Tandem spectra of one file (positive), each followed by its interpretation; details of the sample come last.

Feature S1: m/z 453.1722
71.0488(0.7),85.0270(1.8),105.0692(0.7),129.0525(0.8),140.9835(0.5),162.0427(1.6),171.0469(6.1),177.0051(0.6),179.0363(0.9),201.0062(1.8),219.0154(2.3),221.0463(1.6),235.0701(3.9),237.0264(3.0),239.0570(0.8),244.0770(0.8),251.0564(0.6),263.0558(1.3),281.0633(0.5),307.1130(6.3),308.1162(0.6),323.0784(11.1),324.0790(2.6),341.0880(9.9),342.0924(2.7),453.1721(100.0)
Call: The ion is C20H30NaO10+. This ion alone may not settle the call. Retention 216 s.

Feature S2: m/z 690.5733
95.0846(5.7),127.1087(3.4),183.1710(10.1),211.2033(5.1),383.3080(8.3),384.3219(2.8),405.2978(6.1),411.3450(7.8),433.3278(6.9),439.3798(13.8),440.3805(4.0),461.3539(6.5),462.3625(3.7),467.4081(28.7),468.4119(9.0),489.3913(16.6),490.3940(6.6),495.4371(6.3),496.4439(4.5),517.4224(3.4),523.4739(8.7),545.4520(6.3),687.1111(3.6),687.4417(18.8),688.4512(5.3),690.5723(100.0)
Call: Tentative composition C41H78NaO6+. Retention 709 s.

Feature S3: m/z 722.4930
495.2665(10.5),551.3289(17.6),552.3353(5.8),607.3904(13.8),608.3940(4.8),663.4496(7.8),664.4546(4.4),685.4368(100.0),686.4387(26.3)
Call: Formula candidates: C37H73NO10P+, score 0.13. Retention 709 s.

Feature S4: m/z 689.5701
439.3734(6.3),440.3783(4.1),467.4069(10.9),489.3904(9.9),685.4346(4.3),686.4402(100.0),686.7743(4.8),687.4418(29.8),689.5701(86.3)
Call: The ion is C41H78NaO6+. Some main peaks are unassigned, so the spectrum may be mixed. Retention 705 s.

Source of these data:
Source given for the study: food metagenome
Acquired on: maXis
Material: the power of 7 juice blend
Extract: ethanol extraction
Beverage category: fleshy fruit
Method: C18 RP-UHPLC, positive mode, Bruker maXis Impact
Study: GFOP beverage
